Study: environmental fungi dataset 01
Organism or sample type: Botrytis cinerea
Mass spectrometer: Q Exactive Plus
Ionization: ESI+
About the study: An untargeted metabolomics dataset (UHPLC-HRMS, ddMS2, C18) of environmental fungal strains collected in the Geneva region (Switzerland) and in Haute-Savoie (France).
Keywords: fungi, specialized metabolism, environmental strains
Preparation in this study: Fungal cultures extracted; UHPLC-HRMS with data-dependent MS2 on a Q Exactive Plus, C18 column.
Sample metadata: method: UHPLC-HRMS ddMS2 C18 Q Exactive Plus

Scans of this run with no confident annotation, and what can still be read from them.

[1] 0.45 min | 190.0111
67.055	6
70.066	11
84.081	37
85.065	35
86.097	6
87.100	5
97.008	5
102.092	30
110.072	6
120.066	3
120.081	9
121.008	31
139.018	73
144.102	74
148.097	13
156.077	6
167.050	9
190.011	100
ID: Unassigned.

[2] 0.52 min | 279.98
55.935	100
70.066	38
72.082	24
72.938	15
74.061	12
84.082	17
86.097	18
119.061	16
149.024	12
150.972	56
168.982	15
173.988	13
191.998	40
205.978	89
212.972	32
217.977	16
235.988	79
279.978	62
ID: Probably not a sample metabolite as such: iron adduct ion, FeC12H6N3O2+. (p = 0.80)

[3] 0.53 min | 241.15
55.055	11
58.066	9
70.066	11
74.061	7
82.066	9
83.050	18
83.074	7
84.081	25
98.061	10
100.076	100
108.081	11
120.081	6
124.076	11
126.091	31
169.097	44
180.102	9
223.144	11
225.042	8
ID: Small ions: 120.081 C8H10N+, 108.081 C7H10N+, 84.081 C5H10N+, 74.061 C3H8NO+. Possible markers: 84.081 (lysine or pipecolate immonium).

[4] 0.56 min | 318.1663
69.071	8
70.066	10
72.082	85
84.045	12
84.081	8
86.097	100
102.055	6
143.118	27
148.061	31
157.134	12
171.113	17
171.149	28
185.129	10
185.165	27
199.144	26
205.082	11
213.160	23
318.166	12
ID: Small ions: 171.149 C9H19N2O+, 171.113 C8H15N2O2+, 157.134 C8H17N2O+, 148.061 C5H10NO4+, 143.118 C7H15N2O+, 102.055 C4H8NO2+, 86.097 C5H12N+, 84.081 C5H10N+. Possible markers: 86.097 (leucine or isoleucine immonium).

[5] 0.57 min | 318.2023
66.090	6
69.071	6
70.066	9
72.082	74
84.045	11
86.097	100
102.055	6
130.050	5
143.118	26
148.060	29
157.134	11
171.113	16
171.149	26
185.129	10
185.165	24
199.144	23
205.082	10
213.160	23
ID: Small ions: 171.149 C9H19N2O+, 171.113 C8H15N2O2+, 157.134 C8H17N2O+, 148.060 C5H10NO4+, 143.118 C7H15N2O+, 102.055 C4H8NO2+, 86.097 C5H12N+, 84.045 C4H6NO+. Possible markers: 86.097 (leucine or isoleucine immonium).

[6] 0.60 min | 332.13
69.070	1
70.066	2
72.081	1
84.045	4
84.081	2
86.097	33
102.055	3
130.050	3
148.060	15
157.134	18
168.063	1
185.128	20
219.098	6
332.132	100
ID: Small ions: 148.060 C5H10NO4+, 130.050 C5H8NO3+, 102.055 C4H8NO2+, 86.097 C5H12N+, 84.081 C5H10N+, 84.045 C4H6NO+. Possible markers: 86.097 (leucine or isoleucine immonium).

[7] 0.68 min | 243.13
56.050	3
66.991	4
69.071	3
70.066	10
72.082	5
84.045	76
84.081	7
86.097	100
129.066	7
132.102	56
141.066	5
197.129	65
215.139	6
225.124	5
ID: Small ions: 132.102 C6H14NO2+, 86.097 C5H12N+, 84.081 C5H10N+, 84.045 C4H6NO+. Possible markers: 86.097 (leucine or isoleucine immonium), 84.045 (glutamate or glutamine fragment).

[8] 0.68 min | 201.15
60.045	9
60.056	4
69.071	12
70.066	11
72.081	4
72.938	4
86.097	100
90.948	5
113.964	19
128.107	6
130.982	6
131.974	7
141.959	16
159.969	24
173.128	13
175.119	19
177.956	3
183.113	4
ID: Unknown.

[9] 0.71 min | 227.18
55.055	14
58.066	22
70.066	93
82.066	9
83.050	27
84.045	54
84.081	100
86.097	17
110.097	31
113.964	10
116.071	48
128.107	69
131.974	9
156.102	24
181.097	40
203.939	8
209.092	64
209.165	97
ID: Unknown.

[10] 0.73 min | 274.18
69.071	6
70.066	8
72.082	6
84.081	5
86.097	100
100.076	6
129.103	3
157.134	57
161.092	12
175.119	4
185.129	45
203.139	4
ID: Small ions: 100.076 C5H10NO+, 86.097 C5H12N+. Possible markers: 86.097 (leucine or isoleucine immonium).

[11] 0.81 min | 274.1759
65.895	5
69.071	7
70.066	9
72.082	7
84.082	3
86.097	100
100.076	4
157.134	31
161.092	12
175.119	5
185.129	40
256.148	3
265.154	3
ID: Small ions: 161.092 C6H13N2O3+, 157.134 C8H17N2O+, 86.097 C5H12N+. Possible markers: 86.097 (leucine or isoleucine immonium).

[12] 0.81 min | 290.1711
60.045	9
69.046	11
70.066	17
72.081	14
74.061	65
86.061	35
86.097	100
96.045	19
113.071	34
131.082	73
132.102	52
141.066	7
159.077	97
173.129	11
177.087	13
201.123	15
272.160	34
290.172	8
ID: Small ions: 173.129 C8H17N2O2+, 159.077 C6H11N2O3+, 141.066 C6H9N2O2+, 132.102 C6H14NO2+, 131.082 C5H11N2O2+, 113.071 C5H9N2O+, 96.045 C5H6NO+, 72.081 C4H10N+.

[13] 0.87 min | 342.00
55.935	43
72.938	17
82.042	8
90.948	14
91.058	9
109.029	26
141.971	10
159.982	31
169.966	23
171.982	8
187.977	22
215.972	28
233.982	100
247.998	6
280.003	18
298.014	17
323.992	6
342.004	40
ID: Reads as inorganic or metal-containing ion. (p = 0.80)

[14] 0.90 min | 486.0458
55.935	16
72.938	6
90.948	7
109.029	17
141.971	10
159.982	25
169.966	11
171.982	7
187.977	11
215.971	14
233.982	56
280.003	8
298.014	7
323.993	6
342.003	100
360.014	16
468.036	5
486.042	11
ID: Probably not a sample metabolite as such: iron adduct ion, FeC18H22O12+. (p = 0.55)

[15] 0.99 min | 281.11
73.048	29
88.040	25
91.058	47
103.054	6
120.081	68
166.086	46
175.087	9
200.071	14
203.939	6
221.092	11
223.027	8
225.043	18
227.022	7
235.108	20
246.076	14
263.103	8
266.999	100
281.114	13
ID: Probably not a sample metabolite as such: aluminium adduct ion, AlC15H19O2Na+. (p = 0.62)

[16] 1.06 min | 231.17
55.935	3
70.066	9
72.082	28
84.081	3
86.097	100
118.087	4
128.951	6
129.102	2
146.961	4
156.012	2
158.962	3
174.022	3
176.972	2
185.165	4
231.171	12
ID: Small ions: 86.097 C5H12N+. Possible markers: 86.097 (leucine or isoleucine immonium). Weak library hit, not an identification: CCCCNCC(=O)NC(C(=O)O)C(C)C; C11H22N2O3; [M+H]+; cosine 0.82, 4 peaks.

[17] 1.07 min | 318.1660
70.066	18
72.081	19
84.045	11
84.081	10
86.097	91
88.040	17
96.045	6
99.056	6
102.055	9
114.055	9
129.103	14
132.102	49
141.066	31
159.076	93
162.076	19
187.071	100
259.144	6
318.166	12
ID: Small ions: 162.076 C6H12NO4+, 159.076 C6H11N2O3+, 141.066 C6H9N2O2+, 132.102 C6H14NO2+, 129.103 C6H13N2O+, 114.055 C5H8NO2+, 102.055 C4H8NO2+, 99.056 C4H7N2O+, 96.045 C5H6NO+, 88.040 C3H6NO2+, 86.097 C5H12N+, 84.045 C4H6NO+, 72.081 C4H10N+. Possible markers: 86.097 (leucine or isoleucine immonium).

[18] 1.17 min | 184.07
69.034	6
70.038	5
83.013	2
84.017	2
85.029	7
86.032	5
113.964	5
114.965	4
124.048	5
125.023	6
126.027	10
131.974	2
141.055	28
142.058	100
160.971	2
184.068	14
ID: Small ions: 141.055 C7H9O3+, 125.023 C6H5O3+, 85.029 C4H5O2+.

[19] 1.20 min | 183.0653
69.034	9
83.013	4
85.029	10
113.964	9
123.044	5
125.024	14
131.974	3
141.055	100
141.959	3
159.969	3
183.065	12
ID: Small ions: 141.055 C7H9O3+, 125.024 C6H5O3+, 85.029 C4H5O2+.

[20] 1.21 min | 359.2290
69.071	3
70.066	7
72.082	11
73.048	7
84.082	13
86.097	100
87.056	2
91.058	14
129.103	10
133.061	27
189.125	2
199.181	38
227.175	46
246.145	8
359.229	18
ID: Small ions: 129.103 C6H13N2O+, 86.097 C5H12N+. Possible markers: 86.097 (leucine or isoleucine immonium).

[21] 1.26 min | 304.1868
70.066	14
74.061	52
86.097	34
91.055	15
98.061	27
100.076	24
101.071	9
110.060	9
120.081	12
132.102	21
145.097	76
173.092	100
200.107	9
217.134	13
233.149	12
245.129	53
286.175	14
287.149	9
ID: Small ions: 173.092 C7H13N2O3+, 145.097 C6H13N2O2+, 132.102 C6H14NO2+, 120.081 C8H10N+, 110.060 C6H8NO+, 101.071 C4H9N2O+, 100.076 C5H10NO+, 98.061 C5H8NO+.

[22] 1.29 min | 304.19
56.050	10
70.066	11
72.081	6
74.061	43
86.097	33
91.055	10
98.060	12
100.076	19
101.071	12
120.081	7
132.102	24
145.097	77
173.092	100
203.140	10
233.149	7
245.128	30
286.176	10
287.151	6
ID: Small ions: 132.102 C6H14NO2+, 120.081 C8H10N+, 101.071 C4H9N2O+, 100.076 C5H10NO+, 98.060 C5H8NO+, 91.055 C7H7+, 86.097 C5H12N+, 72.081 C4H10N+. Possible markers: 86.097 (leucine or isoleucine immonium).

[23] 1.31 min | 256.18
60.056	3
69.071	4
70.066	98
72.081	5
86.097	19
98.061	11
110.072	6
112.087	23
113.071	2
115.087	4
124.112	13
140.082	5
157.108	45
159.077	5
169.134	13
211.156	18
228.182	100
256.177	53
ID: Small ions: 124.112 C8H14N+, 112.087 C5H10N3+, 110.072 C5H8N3+, 86.097 C5H12N+, 72.081 C4H10N+. Possible markers: 86.097 (leucine or isoleucine immonium).

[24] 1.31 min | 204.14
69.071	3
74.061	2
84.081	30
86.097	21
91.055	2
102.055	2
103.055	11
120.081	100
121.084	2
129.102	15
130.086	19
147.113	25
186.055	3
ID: Small ions: 120.081 C8H10N+, 103.055 C8H7+. Possible markers: 120.081 (phenylalanine immonium).

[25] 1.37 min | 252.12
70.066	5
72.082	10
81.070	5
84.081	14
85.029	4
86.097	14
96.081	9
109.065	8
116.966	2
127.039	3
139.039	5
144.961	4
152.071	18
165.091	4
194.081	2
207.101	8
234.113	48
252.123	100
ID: Small ions: 127.039 C6H7O3+, 109.065 C7H9O+, 96.081 C6H10N+, 86.097 C5H12N+, 85.029 C4H5O2+, 84.081 C5H10N+, 81.070 C6H9+, 70.066 C4H8N+. Possible markers: 86.097 (leucine or isoleucine immonium), 84.081 (lysine or pipecolate immonium).
